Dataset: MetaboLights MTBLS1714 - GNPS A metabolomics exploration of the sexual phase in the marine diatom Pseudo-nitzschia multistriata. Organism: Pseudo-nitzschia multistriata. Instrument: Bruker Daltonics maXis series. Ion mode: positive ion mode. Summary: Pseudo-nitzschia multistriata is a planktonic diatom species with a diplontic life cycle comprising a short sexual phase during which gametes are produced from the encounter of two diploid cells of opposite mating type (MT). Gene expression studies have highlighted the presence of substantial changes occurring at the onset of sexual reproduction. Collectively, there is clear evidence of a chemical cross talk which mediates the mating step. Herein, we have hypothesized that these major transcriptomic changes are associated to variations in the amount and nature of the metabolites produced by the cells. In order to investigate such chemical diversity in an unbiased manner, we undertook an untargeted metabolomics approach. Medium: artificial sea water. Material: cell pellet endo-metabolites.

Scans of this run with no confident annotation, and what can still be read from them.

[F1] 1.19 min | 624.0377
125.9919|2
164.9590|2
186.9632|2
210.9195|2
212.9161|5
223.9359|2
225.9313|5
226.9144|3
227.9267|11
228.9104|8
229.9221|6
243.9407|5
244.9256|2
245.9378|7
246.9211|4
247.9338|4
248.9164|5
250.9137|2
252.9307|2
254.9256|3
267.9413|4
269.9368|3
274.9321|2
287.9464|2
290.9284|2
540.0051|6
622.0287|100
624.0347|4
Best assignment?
Likely inorganic or metal-containing ion. (p = 0.80)

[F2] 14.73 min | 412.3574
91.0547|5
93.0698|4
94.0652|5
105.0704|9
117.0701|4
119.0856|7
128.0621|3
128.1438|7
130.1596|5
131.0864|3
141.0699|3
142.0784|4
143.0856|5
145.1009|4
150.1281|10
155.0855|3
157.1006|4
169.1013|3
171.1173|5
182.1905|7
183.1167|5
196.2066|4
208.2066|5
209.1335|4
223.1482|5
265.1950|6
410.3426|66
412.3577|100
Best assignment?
Composition C28H46NO+; not identified further.

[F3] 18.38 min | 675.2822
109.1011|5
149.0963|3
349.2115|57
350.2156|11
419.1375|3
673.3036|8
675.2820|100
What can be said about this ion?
Small ions: 149.0963 C10H13O+, 109.1011 C8H13+. No formula scored well. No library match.

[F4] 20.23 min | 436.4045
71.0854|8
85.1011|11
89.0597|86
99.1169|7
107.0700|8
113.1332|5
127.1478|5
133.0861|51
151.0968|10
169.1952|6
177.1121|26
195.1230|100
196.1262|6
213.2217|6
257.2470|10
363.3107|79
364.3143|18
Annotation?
Small ions: 169.1952 C12H25+, 151.0968 C6H15O4+, 133.0861 C6H13O3+, 113.1332 C8H17+, 107.0700 C4H11O3+, 99.1169 C7H15+, 89.0597 C4H9O2+, 85.1011 C6H13+, 71.0854 C5H11+. No formula scored well. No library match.

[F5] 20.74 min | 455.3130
105.0694|1 [C8H9+]
117.0697|1 [C9H9+]
120.0575|2 [C8H8O+•]
187.1118|1 [C13H15O+]
227.1042|21 [C13H16NaO2+]
228.1072|3
453.3544|1
453.3916|1
455.3129|100 [precursor]
Annotation?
Ion formula probably C27H44NaO4+. (p = 0.59)

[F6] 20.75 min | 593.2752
402.1825|4 [C24H24N3O3+]
403.1921|11
404.1987|6
405.2049|6 [C24H27N3O3+•]
417.1688|9
417.2072|10
418.2125|7 [C25H28N3O3+]
419.2216|13 [C27H31O4+]
420.2249|4
430.1778|5 [C25H24N3O4+]
431.1856|26
431.2213|8 [C28H31O4+]
432.1917|11
432.2282|5 [C26H30N3O3+]
433.1997|5 [C25H27N3O4+•]
433.2370|12 [C28H33O4+]
434.2441|5 [C26H32N3O3+]
445.2016|30
445.2369|4
446.2078|18 [C26H28N3O4+]
447.2141|13
459.2178|5
460.2245|11 [C27H30N3O4+]
461.2301|10 [C27H31N3O4+•]
505.2243|6 [C31H29N4O3+]
533.2534|7
591.4224|4
593.2749|100 [precursor]
Annotation?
C35H37N4O5+; most likely C35H36N4O5 as [M+H]+. No structure assigned. Class: Tetrapyrroles and derivatives. (p = 0.82)

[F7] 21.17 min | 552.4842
69.0697|5 [C5H9+]
71.0856|16 [C5H11+]
73.0649|5 [C4H9O+]
85.1015|14 [C6H13+]
89.0597|92
97.1016|5 [C7H13+]
111.1166|6 [C8H15+]
113.1329|9 [C8H17+]
117.0916|6 [C6H13O2+]
133.0862|100
177.1126|52
178.1164|5
195.1231|7 [C8H19O5+]
197.2266|16 [C14H29+]
221.1383|9
239.1490|6 [C10H23O6+]
241.2529|9 [C16H33O+]
283.1755|49 [C12H27O7+]
284.1784|9
285.2791|26 [C18H37O2+]
286.2838|8
329.3051|11
391.3437|5 [C22H47O5+]
479.3946|65 [C26H55O7+]
480.3987|21
552.4818|25 [precursor]
What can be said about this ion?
[M+NH4]+ of C30H62O7; a weak lead is CCCCCCCCCCCCCCCCCCOCCOCCOCCOCCOCCOCCO or something close to it. Class: Organooxygen compounds. (p = 0.50).
Structure candidates for C30H62O7 [M+NH4]+, most likely first: CCCCCCCCCCCCCCCCCCOCCOCCOCCOCCOCCOCCO, p=40%; CCCCCCCCCCOCCOCCOCCOCCOCCOCCOCCCCCCCC, p=18%; CCCCCCCCCCCCCOCCOCCOCCOCCOCCOCCOCCCCC, p=5%; CCCCCCCCCCCCOCCOCCOCCOCCOCCOCCOCCCCCC, p=3%; something else, p=34%

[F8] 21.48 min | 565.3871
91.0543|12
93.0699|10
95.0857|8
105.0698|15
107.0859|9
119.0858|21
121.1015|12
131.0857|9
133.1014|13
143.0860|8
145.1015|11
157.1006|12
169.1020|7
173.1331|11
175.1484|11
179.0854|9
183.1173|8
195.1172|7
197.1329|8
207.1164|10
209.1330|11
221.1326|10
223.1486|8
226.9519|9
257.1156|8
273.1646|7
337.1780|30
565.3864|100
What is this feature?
Small ions: 173.1331 C13H17+, 169.1020 C13H13+, 145.1015 C11H13+, 143.0860 C11H11+, 133.1014 C10H13+, 131.0857 C10H11+, 121.1015 C9H13+, 119.0858 C9H11+, 107.0859 C8H11+, 105.0698 C8H9+, 95.0857 C7H11+, 93.0699 C7H9+, 91.0543 C7H7+. Formula candidates: C34H54NaO5+, score 0.08. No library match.

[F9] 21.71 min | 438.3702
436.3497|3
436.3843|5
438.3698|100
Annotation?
Ion formula probably C28H49NNaO+. This ion alone may not settle the call.

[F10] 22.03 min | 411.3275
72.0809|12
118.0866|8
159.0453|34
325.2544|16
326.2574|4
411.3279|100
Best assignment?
Small ions: 118.0866 C5H12NO2+, 72.0809 C4H10N+. No formula scored well. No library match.

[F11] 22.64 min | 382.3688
72.0807|14 [C4H10N+]
86.0967|100 [C5H12N+]
87.1000|5
128.1439|71 [C8H18N+]
129.1476|6
What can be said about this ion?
Ion formula probably C24H48NO2+. (p = 0.74)

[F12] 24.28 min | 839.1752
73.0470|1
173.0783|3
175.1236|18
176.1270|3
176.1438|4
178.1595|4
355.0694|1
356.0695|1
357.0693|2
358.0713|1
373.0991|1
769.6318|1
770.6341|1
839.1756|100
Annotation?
Likely siloxane background ion. A better scan would help confirm this. (p = 0.93)

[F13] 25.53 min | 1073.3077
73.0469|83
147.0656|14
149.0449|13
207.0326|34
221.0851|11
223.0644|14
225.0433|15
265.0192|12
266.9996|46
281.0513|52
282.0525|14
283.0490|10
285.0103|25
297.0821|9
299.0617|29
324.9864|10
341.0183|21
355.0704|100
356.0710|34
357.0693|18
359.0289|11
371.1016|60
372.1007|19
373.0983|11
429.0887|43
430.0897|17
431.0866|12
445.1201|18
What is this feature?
Small ions: 149.0449 C5H9O5+, 147.0656 C6H11O4+. No formula scored well. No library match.

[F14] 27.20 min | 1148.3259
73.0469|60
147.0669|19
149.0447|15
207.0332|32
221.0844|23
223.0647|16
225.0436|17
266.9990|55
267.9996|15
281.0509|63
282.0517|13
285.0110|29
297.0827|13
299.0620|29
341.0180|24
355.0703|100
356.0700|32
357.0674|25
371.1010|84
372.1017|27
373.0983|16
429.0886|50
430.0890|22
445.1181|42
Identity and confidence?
Small ions: 149.0447 C5H9O5+, 147.0669 C7H7N4+. No formula scored well. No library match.
